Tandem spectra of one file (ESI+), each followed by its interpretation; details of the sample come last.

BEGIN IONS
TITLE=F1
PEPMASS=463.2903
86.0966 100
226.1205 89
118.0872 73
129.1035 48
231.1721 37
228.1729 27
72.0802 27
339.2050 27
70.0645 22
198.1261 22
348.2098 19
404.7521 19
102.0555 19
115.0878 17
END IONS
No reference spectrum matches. No confident formula. Fragments with one fitting formula: 118.0872 C5H12NO2+, 115.0878 C5H11N2O+, 102.0555 C4H8NO2+, 86.0966 C5H12N+, 72.0802 C4H10N+, 70.0645 C4H8N+. Possible markers: 86.0966 (leucine or isoleucine immonium), 70.0645 (proline immonium). RT 5.3 min.

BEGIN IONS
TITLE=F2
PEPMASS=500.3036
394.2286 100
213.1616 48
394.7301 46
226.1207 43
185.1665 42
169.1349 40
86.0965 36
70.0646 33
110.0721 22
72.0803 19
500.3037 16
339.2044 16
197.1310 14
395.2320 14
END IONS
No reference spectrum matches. No confident formula. Fragments with one fitting formula: 86.0965 C5H12N+, 72.0803 C4H10N+, 70.0646 C4H8N+. Possible markers: 86.0965 (leucine or isoleucine immonium), 70.0646 (proline immonium). RT 5.3 min.

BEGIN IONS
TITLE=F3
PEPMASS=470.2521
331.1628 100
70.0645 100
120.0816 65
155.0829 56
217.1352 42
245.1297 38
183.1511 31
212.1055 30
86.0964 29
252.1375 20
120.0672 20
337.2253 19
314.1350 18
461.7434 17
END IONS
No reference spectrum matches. No confident formula. Fragments with one fitting formula: 120.0816 C8H10N+, 86.0964 C5H12N+, 70.0645 C4H8N+. Possible markers: 120.0816 (phenylalanine immonium), 86.0964 (leucine or isoleucine immonium), 70.0645 (proline immonium). RT 5.3 min.

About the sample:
Organism: Burkholderia
Acquired on: impact
Strain: Burkholderia cenocepacia J2315
Medium: LB
Time: 24 h
Extract: solid-phase extraction
Dataset: Burkholderia trimethoprim LB
